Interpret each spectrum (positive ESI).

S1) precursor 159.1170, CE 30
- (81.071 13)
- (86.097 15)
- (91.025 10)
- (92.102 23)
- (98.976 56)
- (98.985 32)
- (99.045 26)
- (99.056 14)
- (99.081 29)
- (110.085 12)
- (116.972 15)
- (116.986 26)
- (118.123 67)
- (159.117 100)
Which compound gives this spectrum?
By mass alone: 81.071 C6H9+. No confident formula. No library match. The spectrum may be mixed. Retention 4.8 min.

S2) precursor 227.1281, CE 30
- (55.055 25) C4H7+
- (57.034 35) C3H5O+
- (65.079 28)
- (92.103 62)
- (95.086 46) C7H11+
- (121.101 68) C9H13+
- (123.081 100) C8H11O+
- (135.080 35)
- (135.119 31)
- (149.024 51)
- (149.096 45) C10H13O+ loss of C2H6O3
- (169.086 38)
- (173.136 39)
- (196.055 29)
What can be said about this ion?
Likely formula C12H18O4 ([M+H]+, ion C12H19O4+). A better scan would help confirm this. The spectrum may be mixed. Retention 4.8 min.

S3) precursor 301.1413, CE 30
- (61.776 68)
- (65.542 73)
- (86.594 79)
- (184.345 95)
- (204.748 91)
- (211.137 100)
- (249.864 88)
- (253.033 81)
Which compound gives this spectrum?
Ion formula probably C16H22NaO4+. A better scan would help confirm this. Some main peaks are unassigned, so the spectrum may be mixed. The spectrum may be mixed. Retention 4.9 min.

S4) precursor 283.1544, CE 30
- (97.065 100) C6H9O+
- (109.102 65) C8H13+
- (119.049 60) C8H7O+
- (123.081 72) C8H11O+
- (205.120 49)
- (219.218 50)
- (264.789 53)
What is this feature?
Ion formula probably C15H23O5+. The spectrum may be mixed. Retention 4.7 min.

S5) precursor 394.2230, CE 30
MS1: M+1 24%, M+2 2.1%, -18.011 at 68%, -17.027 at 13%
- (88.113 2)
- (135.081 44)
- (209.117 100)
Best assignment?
Composition C21H32NO6+; not identified further. A better scan would help confirm this. Retention 4.8 min.

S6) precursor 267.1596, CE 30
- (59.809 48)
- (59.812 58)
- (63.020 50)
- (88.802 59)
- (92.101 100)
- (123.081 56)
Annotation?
Composition C15H23O4+; not identified further. A better scan would help confirm this. Some main peaks are unassigned, so the spectrum may be mixed. The spectrum may be mixed. Retention 4.9 min.

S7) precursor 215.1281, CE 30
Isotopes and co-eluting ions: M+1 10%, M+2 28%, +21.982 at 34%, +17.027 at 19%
- (71.884 22)
- (92.105 30)
- (97.065 96) C6H9O+
- (103.884 25)
- (109.102 47) C8H13+
- (123.081 100) C8H11O+ loss of C3H8O3
Which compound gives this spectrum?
Likely formula C11H18O4 ([M+H]+, ion C11H19O4+). Retention 4.7 min.

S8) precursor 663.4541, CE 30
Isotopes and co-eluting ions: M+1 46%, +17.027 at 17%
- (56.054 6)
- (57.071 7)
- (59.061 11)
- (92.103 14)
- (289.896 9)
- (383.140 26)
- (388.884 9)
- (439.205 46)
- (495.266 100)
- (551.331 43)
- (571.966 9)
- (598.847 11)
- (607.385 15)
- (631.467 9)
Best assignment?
Composition C42H64O4P+; not identified further. A better scan would help confirm this. Retention 4.7 min.

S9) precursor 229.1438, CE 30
- (92.101 66)
- (99.082 77) C6H11O+
- (109.066 82) C7H9O+
- (109.078 80)
- (109.843 57)
- (123.081 100) C8H11O+
- (123.117 92) C9H15+
- (169.086 77)
Annotation?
Likely formula C12H20O4 ([M+H]+, ion C12H21O4+). A better scan would help confirm this. The spectrum may be mixed. Retention 4.8 min.

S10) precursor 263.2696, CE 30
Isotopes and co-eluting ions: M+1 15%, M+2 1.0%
- (86.097 3)
- (90.092 2)
- (118.123 2)
- (132.139 100) C7H18NO+
- (146.154 10) C8H20NO+
Best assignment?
Ion formula probably C14H35N2O2+. A better scan would help confirm this. Retention 4.8 min.

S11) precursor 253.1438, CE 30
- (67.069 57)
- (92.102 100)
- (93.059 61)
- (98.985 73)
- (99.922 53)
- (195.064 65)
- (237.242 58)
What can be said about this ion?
Ion formula probably C14H21O4+. A better scan would help confirm this. Some main peaks are unassigned, so the spectrum may be mixed. The spectrum may be mixed. Retention 4.8 min.

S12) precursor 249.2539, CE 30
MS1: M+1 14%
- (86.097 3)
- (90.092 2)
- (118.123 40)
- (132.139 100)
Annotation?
By mass alone: 132.139 C7H18NO+, 118.123 C6H16NO+. No confident formula. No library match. Retention 4.8 min.

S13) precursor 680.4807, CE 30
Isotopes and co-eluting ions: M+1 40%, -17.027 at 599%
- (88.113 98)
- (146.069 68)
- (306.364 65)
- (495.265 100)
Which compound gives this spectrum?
Composition C42H67NO4P+; not identified further. Another ion of the same compound would help confirm this. Retention 4.7 min.

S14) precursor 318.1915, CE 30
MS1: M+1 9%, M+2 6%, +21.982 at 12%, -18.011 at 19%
- (97.065 44) C6H9O+
- (99.045 100) C5H7O2+
- (115.076 48) C6H11O2+
- (193.945 37)
- (251.100 37)
- (303.245 40)
Annotation?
Ion formula probably C15H28NO6+. A better scan would help confirm this. Retention 4.7 min.

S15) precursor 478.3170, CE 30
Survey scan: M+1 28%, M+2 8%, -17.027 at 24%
- (88.113 59)
- (92.102 16)
- (123.081 10) C8H11O+
- (135.081 43) C9H11O+
- (209.118 100) C12H17O3+
- (217.865 8)
- (251.164 26)
Annotation?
Ion formula probably C27H44NO6+. Likely class: Benzene and substituted derivatives. Retention 4.7 min.

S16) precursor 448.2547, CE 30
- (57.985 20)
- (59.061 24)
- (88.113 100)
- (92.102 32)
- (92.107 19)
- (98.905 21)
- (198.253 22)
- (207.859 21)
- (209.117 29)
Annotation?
By mass alone: 88.113 C5H14N+, 59.061 C2H7N2+. No confident formula. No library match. The spectrum may be mixed. Retention 4.7 min.

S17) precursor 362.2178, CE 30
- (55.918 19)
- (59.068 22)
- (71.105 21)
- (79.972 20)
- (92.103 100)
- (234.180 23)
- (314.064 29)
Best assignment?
Ion formula probably C17H32NO7+. A better scan would help confirm this. Some main peaks are unassigned, so the spectrum may be mixed. The spectrum may be mixed. Retention 4.8 min.

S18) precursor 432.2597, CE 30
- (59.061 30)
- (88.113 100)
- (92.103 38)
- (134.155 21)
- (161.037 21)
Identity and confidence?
By mass alone: 88.113 C5H14N+, 59.061 C2H7N2+. No confident formula. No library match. The spectrum may be mixed. Retention 4.7 min.

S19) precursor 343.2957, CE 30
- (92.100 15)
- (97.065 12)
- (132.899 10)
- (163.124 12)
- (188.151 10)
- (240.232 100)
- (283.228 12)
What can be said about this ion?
Ion formula probably C22H40NaO+. Another ion of the same compound would help confirm this. Some main peaks are unassigned, so the spectrum may be mixed. The spectrum may be mixed. Retention 4.7 min.

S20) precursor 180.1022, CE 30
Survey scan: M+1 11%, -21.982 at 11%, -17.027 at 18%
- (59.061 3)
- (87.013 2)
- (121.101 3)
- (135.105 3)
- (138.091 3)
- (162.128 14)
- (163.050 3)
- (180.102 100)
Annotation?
Ion formula probably C10H14NO2+. Retention 4.8 min.

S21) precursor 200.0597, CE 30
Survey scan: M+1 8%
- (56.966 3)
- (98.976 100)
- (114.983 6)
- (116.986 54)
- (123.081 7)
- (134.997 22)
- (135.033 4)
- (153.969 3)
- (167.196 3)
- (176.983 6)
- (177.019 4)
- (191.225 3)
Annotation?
Likely calcium adduct ion: CaC7H14NO3+. Retention 4.8 min.

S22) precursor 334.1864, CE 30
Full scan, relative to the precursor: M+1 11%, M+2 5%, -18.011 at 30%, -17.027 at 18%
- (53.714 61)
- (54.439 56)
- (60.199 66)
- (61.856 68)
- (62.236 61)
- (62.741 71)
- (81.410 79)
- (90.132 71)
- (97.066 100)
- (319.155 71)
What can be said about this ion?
Composition C15H28NO7+; not identified further. A better scan would help confirm this. Some main peaks are unassigned, so the spectrum may be mixed. Retention 4.8 min.

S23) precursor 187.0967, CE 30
- (60.082 41)
- (73.036 17)
- (81.071 25) C6H9+
- (99.081 31) C6H11O+ loss of C3H4O3
- (109.065 69) C7H9O+ loss of C2H6O3
- (123.081 29) C8H11O+ loss of CH2O2 + H2O
- (127.076 74) C7H11O2+ loss of C2H4O2
- (145.097 100)
Which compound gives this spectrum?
Ion formula probably C9H15O4+. The spectrum may be mixed. Retention 4.7 min.

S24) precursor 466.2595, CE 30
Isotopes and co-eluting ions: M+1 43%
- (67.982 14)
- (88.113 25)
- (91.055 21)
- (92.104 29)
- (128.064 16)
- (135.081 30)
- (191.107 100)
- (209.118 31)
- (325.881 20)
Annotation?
Ion formula probably C28H36NO5+. Another ion of the same compound would help confirm this. Retention 4.7 min.

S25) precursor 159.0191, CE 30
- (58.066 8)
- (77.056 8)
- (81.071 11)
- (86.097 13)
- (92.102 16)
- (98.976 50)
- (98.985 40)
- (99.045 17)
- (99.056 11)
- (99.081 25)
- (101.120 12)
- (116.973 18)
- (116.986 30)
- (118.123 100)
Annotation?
No confident formula. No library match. The spectrum may be mixed. Retention 4.8 min.

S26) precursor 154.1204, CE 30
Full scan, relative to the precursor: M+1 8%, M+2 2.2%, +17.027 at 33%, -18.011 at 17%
- (58.066 9) C3H8N+ loss of C4H9NaO
- (61.078 9)
- (72.082 12) C4H10N+ loss of C3H7NaO
- (84.082 21) C5H10N+ loss of C2H7NaO
- (111.066 50)
- (112.074 15) C4H11NNaO+ loss of C3H6
- (125.082 49)
- (126.090 17) C5H13NNaO+ loss of C2H4
- (136.075 19)
- (154.122 100) C7H17NNaO+ (precursor)
Identity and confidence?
Ion formula probably C7H17NNaO+. A better scan would help confirm this. Retention 4.9 min.
Ranked candidates for C7H17NO [M+Na]+: N,N-diethylpropan-2-amine oxide, CC[N+]([O-])(CC)C(C)C, p=0.18 | N,N-diethylpropan-1-amine oxide, CCC[N+]([O-])(CC)CC (in silico), p=0.05 | not listed, p=0.77

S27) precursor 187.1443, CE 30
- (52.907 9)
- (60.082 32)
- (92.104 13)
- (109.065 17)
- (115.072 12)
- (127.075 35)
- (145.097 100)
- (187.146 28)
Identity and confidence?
Composition C9H19N2O2+; not identified further. Another ion of the same compound would help confirm this. The spectrum may be mixed. Retention 4.8 min.

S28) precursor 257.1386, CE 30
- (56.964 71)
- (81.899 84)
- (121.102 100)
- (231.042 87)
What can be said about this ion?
Ion formula probably C13H21O5+. Another ion of the same compound would help confirm this. Some main peaks are unassigned, so the spectrum may be mixed. The spectrum may be mixed. Retention 4.8 min.

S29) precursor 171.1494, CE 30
- (55.055 6) C4H7+
- (72.045 41) C3H6NO+ loss of C6H13N
- (83.086 15) C6H11+ loss of C3H8N2O
- (89.072 57) C3H9N2O+ loss of C6H10
- (92.101 8)
- (92.106 6)
- (97.066 6) C6H9O+ loss of C3H10N2
- (107.086 8) C8H11+ loss of CH8N2O
- (111.045 10)
- (111.081 22) C7H11O+ loss of C2H8N2
- (125.096 12) C8H13O+ loss of CH6N2
- (155.142 6)
- (171.149 100) C9H19N2O+ (precursor)
Annotation?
[M+H]+ of C9H18N2O; best candidate, uncertain: 3-Cyclohexyl-1,1-dimethylurea, CN(C)C(=O)NC1CCCCC1. The spectrum may be mixed. Retention 4.9 min.
Ranked candidates for C9H18N2O [M+H]+: 3-Cyclohexyl-1,1-dimethylurea, CN(C)C(=O)NC1CCCCC1, p=0.63 | not listed, p=0.37

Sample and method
Organism: Homo sapiens
Instrument: Thermo Q Exactive Orbitrap
Strain: A375
Method: positive ion mode, C18 reversed phase
Material: melanoma cells
Extract: methanol
This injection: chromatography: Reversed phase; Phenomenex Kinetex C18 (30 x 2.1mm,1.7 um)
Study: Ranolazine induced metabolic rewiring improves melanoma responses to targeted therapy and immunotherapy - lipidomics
